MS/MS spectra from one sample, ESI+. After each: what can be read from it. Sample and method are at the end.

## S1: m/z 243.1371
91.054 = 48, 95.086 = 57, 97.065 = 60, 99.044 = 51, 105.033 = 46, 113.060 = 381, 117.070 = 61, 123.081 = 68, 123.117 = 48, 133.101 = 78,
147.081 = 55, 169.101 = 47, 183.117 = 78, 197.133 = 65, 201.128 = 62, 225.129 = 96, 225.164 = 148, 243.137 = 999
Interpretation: Tentative composition C16H19O2+. Elutes at 254 s.

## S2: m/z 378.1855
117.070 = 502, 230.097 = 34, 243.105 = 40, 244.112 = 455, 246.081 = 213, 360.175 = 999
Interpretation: Tentative composition C27H24NO+. This ion alone may not settle the call. Elutes at 242 s.

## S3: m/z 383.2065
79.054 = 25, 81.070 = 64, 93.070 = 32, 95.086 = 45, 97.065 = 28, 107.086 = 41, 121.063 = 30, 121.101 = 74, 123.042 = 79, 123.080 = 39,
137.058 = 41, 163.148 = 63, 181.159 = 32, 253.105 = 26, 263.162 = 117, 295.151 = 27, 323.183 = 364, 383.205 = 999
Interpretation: Small ions: 163.148 C12H19+, 121.101 C9H13+, 81.070 C6H9+. Elutes at 262 s.

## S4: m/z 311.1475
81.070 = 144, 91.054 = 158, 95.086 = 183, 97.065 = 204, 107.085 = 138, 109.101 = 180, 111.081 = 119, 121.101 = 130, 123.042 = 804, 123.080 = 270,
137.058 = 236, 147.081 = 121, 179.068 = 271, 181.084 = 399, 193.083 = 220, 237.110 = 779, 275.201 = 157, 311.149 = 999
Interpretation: Small ions: 109.101 C8H13+, 97.065 C6H9O+, 95.086 C7H11+. Elutes at 255 s.

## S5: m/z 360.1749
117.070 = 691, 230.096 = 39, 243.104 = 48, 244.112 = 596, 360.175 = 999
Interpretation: Ion C27H22N+, likely [M+H]+ of C27H21N; structure open. Elutes at 241 s.

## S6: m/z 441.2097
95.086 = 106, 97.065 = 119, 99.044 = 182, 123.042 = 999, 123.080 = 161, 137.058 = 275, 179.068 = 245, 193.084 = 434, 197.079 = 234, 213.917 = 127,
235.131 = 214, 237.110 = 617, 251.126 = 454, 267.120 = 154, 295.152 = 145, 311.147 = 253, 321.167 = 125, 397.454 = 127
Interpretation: Ion C20H34NaO9+, likely [M+Na]+ of C20H34O9; structure open. Elutes at 229 s.

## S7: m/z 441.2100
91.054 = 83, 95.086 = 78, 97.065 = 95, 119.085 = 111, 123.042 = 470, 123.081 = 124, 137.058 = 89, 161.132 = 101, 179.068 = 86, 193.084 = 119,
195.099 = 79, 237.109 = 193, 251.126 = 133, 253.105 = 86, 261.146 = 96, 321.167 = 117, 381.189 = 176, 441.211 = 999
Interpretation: Ion C20H34NaO9+, likely [M+Na]+ of C20H34O9; structure open. This scan alone may not settle the call. Elutes at 242 s.

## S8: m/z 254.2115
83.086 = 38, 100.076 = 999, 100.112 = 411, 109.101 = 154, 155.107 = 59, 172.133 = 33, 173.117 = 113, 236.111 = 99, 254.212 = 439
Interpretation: Ion formula C15H28NO2+; adduct and structure open. This scan alone may not settle the call. Elutes at 249 s.

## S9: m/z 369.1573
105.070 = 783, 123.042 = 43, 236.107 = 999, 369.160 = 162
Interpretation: Tentative composition C24H21N2O2+. Elutes at 252 s.
Possible structures for C24H20N2O2 [M+H]+ (probability): O=C1c2ccccc2CN1Cc1cccc(CN2Cc3ccccc3C2=O)c1, p=35%; none of these, p=65%

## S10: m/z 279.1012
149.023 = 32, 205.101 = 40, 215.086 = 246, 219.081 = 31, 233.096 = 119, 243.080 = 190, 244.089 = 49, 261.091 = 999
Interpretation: Ion C18H15O3+, likely [M+H]+ of C18H14O3; structure open. Elutes at 229 s.

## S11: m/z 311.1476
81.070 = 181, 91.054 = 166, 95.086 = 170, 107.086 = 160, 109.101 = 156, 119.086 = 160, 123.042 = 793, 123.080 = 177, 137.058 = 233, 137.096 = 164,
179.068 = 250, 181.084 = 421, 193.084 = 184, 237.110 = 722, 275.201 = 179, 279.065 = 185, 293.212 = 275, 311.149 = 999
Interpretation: Small ions: 95.086 C7H11+, 91.054 C7H7+, 81.070 C6H9+. Commonly read as 91.054 (benzyl or tropylium), though other structures fit. Elutes at 244 s.

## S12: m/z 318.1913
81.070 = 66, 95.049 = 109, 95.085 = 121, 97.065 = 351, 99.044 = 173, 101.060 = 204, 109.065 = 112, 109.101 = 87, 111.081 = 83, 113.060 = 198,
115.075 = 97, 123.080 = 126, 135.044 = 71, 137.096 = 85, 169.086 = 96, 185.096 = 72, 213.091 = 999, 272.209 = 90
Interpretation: Ion C15H28NO6+, likely [M+NH4]+ of C15H24O6; structure open. This scan alone may not settle the call. Elutes at 255 s.

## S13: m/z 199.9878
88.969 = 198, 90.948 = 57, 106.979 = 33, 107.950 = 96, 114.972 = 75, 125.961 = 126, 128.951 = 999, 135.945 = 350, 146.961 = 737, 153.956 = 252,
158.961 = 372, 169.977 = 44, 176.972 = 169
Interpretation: Reads as inorganic or metal-containing ion. Elutes at 233 s.

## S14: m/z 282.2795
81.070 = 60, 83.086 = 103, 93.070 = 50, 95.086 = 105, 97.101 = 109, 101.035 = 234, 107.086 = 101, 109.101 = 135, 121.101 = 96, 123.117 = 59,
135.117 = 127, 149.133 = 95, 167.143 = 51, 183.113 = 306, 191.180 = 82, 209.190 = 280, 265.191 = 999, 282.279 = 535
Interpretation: Tentative composition C18H36NO+. Much of the strong signal is not assigned to this ion. Elutes at 239 s.

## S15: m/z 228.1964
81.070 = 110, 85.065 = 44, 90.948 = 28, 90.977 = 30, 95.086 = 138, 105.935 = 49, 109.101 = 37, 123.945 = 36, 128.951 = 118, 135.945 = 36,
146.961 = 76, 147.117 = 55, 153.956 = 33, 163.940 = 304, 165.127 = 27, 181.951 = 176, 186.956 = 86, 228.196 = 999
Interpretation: Ion formula C13H26NO2+; adduct and structure open. Elutes at 234 s.

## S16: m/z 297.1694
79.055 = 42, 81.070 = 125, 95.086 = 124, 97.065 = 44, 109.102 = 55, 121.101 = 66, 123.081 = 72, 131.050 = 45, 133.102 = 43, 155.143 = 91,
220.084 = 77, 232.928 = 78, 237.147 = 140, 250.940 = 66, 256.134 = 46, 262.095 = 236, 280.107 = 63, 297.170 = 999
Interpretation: Small ions: 155.143 C10H19O+, 95.086 C7H11+, 81.070 C6H9+. Elutes at 245 s.

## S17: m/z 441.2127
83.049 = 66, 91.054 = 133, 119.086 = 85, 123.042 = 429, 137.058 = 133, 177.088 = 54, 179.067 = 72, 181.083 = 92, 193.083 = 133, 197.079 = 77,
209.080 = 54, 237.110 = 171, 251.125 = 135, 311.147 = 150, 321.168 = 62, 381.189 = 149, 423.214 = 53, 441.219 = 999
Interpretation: Small ions: 119.086 C9H11+, 91.054 C7H7+. Commonly read as 91.054 (benzyl or tropylium), though other structures fit. Elutes at 236 s.

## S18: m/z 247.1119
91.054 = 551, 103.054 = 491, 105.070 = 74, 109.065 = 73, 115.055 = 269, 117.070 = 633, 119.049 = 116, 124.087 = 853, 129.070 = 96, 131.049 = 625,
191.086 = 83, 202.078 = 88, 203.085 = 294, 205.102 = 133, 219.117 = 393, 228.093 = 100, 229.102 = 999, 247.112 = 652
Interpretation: Ion C18H15O+, likely [M+H]+ of C18H14O; structure open. Elutes at 246 s.

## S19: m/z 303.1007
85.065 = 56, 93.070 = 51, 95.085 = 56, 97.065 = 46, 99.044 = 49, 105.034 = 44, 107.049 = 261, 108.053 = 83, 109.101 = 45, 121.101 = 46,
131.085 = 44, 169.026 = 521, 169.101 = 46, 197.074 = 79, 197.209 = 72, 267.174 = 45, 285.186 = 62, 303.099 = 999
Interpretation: Small ions: 107.049 C7H7O+, 95.085 C7H11+, 85.065 C5H9O+. Elutes at 256 s.

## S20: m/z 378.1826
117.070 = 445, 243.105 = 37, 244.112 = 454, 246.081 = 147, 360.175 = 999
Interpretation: Candidate ion formulas, none certain: C19H28N3O3S+ 0.15. Small ions: 117.070 C9H9+. Elutes at 241 s.

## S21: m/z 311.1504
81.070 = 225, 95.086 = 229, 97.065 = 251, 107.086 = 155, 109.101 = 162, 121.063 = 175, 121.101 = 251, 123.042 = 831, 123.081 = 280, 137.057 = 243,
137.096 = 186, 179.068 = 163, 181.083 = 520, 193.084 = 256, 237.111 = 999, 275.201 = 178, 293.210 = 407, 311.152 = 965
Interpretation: Small ions: 123.081 C8H11O+, 121.101 C9H13+, 97.065 C6H9O+. Elutes at 242 s.

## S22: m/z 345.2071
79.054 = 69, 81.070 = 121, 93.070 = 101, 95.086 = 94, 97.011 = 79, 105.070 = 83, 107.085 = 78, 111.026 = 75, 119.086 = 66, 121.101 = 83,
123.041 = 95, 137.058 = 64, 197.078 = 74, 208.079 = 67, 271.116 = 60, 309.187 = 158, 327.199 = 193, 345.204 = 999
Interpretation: Ion formula C21H29O4+; adduct and structure open. This scan alone may not settle the call. Elutes at 239 s.
Possible structures for C21H30O5 [M+H-H2O]+ (probability): Hydrocortisone, CC12CCC(=O)C=C1CCC1C2C(O)CC2(C)C1CCC2(O)C(=O)CO, p=30%; none of these, p=70%

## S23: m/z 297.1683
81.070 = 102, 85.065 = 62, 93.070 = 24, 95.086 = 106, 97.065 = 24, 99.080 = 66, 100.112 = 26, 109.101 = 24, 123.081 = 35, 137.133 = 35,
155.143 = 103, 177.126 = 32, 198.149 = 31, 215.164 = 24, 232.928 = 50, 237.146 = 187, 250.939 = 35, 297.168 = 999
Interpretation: Tentative composition C16H25O5+. This spectrum alone may not be enough to confirm it. Elutes at 231 s.

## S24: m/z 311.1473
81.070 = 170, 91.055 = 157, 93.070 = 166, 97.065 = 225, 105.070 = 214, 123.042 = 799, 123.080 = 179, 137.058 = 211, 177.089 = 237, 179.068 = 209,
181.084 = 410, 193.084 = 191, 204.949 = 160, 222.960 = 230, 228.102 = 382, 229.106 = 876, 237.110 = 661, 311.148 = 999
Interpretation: Ion C14H24NaO6+, likely [M+Na]+ of C14H24O6; structure open. This scan alone may not settle the call. Elutes at 224 s.

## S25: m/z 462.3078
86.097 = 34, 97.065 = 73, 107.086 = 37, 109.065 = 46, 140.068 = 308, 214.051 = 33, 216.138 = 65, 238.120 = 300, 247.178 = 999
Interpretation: Tentative composition C27H41N3NaO2+. Elutes at 254 s.

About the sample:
Sample origin: Marinobacter
MS platform: Q Exactive
Preparation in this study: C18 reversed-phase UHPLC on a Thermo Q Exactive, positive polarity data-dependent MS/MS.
Study: Bacterial inhibitory zone exp 20190118
Repository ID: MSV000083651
